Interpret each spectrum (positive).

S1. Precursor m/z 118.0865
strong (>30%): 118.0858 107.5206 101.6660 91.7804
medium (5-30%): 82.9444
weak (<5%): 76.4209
Ion formula probably C5H12NO2+. This scan alone may not settle the call. Observed at 1.0 min.

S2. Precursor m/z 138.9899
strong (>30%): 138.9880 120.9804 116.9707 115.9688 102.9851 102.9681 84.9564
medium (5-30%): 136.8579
Likely inorganic or metal-containing ion. Observed at 1.1 min.

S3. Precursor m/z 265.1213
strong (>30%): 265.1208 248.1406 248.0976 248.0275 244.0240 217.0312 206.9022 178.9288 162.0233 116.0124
Ion formula probably C10H21N2O4S+. This scan alone may not settle the call. Observed at 1.1 min.

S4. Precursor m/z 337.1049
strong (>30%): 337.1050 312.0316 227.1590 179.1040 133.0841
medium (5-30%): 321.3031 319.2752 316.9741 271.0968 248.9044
The ion is C18H18NaO5+. Another ion of the same compound would help confirm this. Some main peaks are unassigned, so the spectrum may be mixed. Observed at 1.2 min.

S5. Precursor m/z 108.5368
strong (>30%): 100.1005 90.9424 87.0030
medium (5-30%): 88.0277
Likely inorganic or metal-containing ion. This scan alone may not settle the call. Observed at 1.2 min.

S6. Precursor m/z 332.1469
strong (>30%): 149.0601 [C9H9O2+ (loss of C9H13NO3)]
medium (5-30%): 310.9406 239.0988 155.1548
Ion formula probably C18H22NO5+. This scan alone may not settle the call. Observed at 1.3 min.
Candidates for C18H18O5 [M+NH4]+, with the chance of each: 29% Diethylene glycol dibenzoate, O=C(OCCOCCOC(=O)c1ccccc1)c1ccccc1; 71% none of these

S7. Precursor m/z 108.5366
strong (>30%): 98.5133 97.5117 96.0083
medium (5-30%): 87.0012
Likely inorganic or metal-containing ion. This scan alone may not settle the call. Observed at 1.3 min.

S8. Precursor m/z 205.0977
strong (>30%): 188.0711 [C11H10NO2+ (loss of NH3)]
medium (5-30%): 205.0959 [precursor] 189.0787 181.9514 165.0904 [C10H13O2+ (loss of CN2)] 160.0763 [C10H10NO+ (loss of CH3NO)] 159.9958 159.0928 [C10H11N2+ (loss of CH2O2)] 146.0593 [C9H8NO+ (loss of C2H5NO)] 144.0786
Likely 2-(1H-indol-3-ylmethylamino)acetic acid, O=C(O)CNCc1c[nH]c2ccccc12 (C11H12N2O2, [M+H]+). Observed at 1.4 min.
Candidates for C11H12N2O2 [M+H]+, with the chance of each: 83% 2-(1H-indol-3-ylmethylamino)acetic acid, O=C(O)CNCc1c[nH]c2ccccc12; 8% Tryptophan, NC(Cc1c[nH]c2ccccc12)C(=O)O; 9% none of these

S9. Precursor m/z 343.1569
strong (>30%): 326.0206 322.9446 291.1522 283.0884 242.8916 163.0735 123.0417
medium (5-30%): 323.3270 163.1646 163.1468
Ion formula probably C20H23O5+. This scan alone may not settle the call. Some main peaks are unassigned, so the spectrum may be mixed. Observed at 1.4 min.

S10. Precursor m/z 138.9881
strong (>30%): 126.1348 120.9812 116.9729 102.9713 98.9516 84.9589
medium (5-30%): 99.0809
Likely inorganic or metal-containing ion. Observed at 1.4 min.

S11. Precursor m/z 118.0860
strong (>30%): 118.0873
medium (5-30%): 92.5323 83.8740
Ion formula probably C5H12NO2+. This scan alone may not settle the call. Observed at 1.5 min.

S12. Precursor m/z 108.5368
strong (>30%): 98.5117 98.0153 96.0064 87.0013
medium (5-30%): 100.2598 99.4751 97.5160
Likely inorganic or metal-containing ion. This scan alone may not settle the call. Observed at 1.5 min.

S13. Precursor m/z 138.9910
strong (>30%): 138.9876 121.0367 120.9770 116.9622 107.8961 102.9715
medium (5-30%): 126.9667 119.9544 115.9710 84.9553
Likely inorganic or metal-containing ion. This scan alone may not settle the call. Observed at 1.5 min.

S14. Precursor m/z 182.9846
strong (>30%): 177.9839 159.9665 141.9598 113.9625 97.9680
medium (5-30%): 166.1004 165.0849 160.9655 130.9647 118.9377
Likely inorganic or metal-containing ion. Observed at 1.5 min.

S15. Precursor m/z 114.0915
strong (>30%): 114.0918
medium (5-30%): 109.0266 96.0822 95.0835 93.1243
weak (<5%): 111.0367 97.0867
Ion formula probably C6H12NO+. Observed at 1.6 min.

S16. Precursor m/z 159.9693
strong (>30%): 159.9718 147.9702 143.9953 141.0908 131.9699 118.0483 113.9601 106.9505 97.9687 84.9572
Ion formula probably C4H2NO4S+. This scan alone may not settle the call. Some main peaks are unassigned, so the spectrum may be mixed. Observed at 1.7 min.

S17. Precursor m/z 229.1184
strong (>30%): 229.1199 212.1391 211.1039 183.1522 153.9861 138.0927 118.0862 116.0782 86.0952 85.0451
The ion is C10H17N2O4+. This scan alone may not settle the call. Observed at 1.7 min.

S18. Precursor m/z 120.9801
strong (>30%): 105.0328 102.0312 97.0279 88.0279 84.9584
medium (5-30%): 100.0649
Likely inorganic or metal-containing ion. This scan alone may not settle the call. Observed at 1.7 min.

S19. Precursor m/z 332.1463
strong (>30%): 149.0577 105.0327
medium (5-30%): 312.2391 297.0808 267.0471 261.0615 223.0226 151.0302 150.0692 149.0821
The ion is C18H22NO5+. This scan alone may not settle the call. Some main peaks are unassigned, so the spectrum may be mixed. Observed at 1.8 min.

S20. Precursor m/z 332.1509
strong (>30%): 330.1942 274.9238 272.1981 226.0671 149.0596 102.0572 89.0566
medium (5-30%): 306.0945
Ion formula probably C18H22NO5+. This scan alone may not settle the call. Some main peaks are unassigned, so the spectrum may be mixed. Observed at 1.8 min.

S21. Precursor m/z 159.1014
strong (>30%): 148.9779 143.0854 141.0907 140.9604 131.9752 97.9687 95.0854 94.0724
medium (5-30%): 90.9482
Ion formula probably C8H15O3+. Some main peaks are unassigned, so the spectrum may be mixed. Observed at 1.9 min.

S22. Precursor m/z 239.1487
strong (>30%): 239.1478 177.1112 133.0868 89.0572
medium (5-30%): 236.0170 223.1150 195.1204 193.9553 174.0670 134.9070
The ion is C10H23O6+. This scan alone may not settle the call. Observed at 1.9 min.

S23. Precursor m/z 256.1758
strong (>30%): 239.1490 [C10H23O6+ (loss of NH3)]
medium (5-30%): 240.1526 133.0874 89.0592 [C4H9O2+ (loss of C6H17NO4)]
weak (<5%): 241.1557 233.0336 229.0090 201.1271 195.1237 177.1118 [C8H17O4+ (loss of C2H9NO2)]
The ion is C10H26NO6+. This scan alone may not settle the call. Observed at 1.9 min.

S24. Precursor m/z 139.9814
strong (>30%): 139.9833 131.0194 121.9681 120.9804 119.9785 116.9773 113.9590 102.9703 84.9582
Likely inorganic or metal-containing ion. This scan alone may not settle the call. Observed at 2.0 min.

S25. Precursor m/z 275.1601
strong (>30%): 257.1492 [C12H21N2O4+ (loss of H2O)] 130.0497 [C5H8NO3+ (loss of C7H15NO2)] 129.0661 [C5H9N2O2+ (loss of C7H14O3)]
medium (5-30%): 258.1542 257.2157 240.1237 [C12H18NO4+ (loss of H2O + NH3)] 239.1350 147.0750 [C5H11N2O3+ (loss of C7H12O2)] 111.0795 [C7H11O+ (loss of C5H12N2O4)] 101.0723 [C4H9N2O+ (loss of C8H14O4)]
Tentatively N(2)-(3-hydroxy-3-methylhexanoyl)-glutamine, CCCC(C)(O)CC(=O)NC(CCC(N)=O)C(=O)O (C12H22N2O5, [M+H]+). Observed at 2.1 min.
Candidates for C12H22N2O5 [M+H]+, with the chance of each: 57% N(2)-(3-hydroxy-3-methylhexanoyl)-glutamine, CCCC(C)(O)CC(=O)NC(CCC(N)=O)C(=O)O; 43% none of these

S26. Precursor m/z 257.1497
strong (>30%): 257.1499 [precursor] 239.1343 147.0765 [C5H11N2O3+ (loss of C7H10O)] 130.0501 [C5H8NO3+ (loss of C7H13NO)] 129.0669 [C5H9N2O2+ (loss of C7H12O2)] 111.0802 [C7H11O+ (loss of C5H10N2O3)]
medium (5-30%): 240.1273 128.1077 [C7H14NO+ (loss of C5H7NO3)] 112.0867 84.0440 [C4H6NO+ (loss of C8H15NO3)]
C12H21N2O4+; most likely C12H20N2O4 as [M+H]+. No structure assigned. Observed at 2.1 min.
Candidates for C12H20N2O4 [M+H]+, with the chance of each: 17% N(2)-[(2E)-3-methylhex-2-enoyl]-glutamine, CCCC(C)=CC(=O)NC(CCC(N)=O)C(=O)O; 6% 5-amino-2-(hept-2-enoylamino)-5-oxopentanoic acid, CCCCC=CC(=O)NC(CCC(N)=O)C(=O)O (in silico); 77% none of these

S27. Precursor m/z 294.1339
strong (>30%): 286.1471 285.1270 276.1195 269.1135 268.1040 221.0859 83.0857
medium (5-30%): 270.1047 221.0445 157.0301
Ion formula probably C15H20NO5+. This scan alone may not settle the call. Some main peaks are unassigned, so the spectrum may be mixed. Observed at 2.1 min.

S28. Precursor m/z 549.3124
strong (>30%): 275.1622 258.1547 257.1492 [C12H21N2O4+] 111.0799 [C7H11O+]
medium (5-30%): 276.1602 [C16H22NO3+] 173.0480 147.0777 [C5H11N2O3+] 130.0470 129.0629 101.0695 [C4H9N2O+]
The ion is C24H45N4O10+. This scan alone may not settle the call. Observed at 2.1 min.

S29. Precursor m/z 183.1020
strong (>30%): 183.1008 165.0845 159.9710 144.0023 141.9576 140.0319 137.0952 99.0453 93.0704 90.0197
Ion formula probably C10H15O3+. Some main peaks are unassigned, so the spectrum may be mixed. Observed at 2.2 min.

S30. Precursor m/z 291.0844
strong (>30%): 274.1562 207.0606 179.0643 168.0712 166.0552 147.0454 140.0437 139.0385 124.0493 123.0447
Ion formula probably C15H15O6+. Some main peaks are unassigned, so the spectrum may be mixed. Observed at 2.2 min.

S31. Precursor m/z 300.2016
strong (>30%): 283.1762 [C12H27O7+ (loss of NH3)]
medium (5-30%): 286.2492 285.1896 284.1846 239.1473 [C10H23O6+ (loss of C2H7NO)] 177.1128 134.0884 133.0830 89.0610 [C4H9O2+] 86.0933
Ion formula probably C12H30NO7+. Another ion of the same compound would help confirm this. Observed at 2.2 min.

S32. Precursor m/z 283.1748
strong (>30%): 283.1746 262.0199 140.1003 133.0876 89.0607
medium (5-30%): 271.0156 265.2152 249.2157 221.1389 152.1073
Ion formula probably C12H27O7+. Some main peaks are unassigned, so the spectrum may be mixed. Observed at 2.2 min.

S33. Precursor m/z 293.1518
strong (>30%): 179.0486 [C5H11N2O3S+ (loss of C7H14O)] 162.0187
medium (5-30%): 293.1518 [precursor] 249.0335 193.1448 [C9H21O4+ (loss of C3H4N2S)] 181.0436 160.0538 102.0934 97.1012 [C7H13+ (loss of C5H12N2O4S)] 76.0200 [C2H6NS+]
Tentatively S-(1-hydroxy-3-methylhexan-3-yl)-cysteinylglycine, CCCC(C)(CCO)SCC(N)C(=O)NCC(=O)O or a related isomer (C12H24N2O4S, [M+H]+). Class: Carboxylic acids and derivatives. Observed at 2.3 min.
Candidates for C12H24N2O4S [M+H]+, with the chance of each: 68% S-(1-hydroxy-3-methylhexan-3-yl)-cysteinylglycine, CCCC(C)(CCO)SCC(N)C(=O)NCC(=O)O; 32% none of these

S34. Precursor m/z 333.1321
strong (>30%): 259.1348 [C16H19O3+ (loss of C2H2O3)] 241.0457 167.0697 [C9H11O3+ (loss of C9H10O3)] 151.0449 150.0624 149.0607 [C9H9O2+ (loss of C9H12O4)] 137.8504 137.0596 [C8H9O2+ (loss of C10H12O4)] 122.0558 105.0325 [C7H5O+]
Ion formula probably C18H21O6+. This scan alone may not settle the call. Observed at 2.3 min.

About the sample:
Organism or sample type: Homo sapiens
MS platform: maXis
Treatment: personal products resumed
Clinical group: healthy
Method: C18 positive ESI, maXis Q-TOF
Material: skin swab, Armpit
Time: week 9
Title: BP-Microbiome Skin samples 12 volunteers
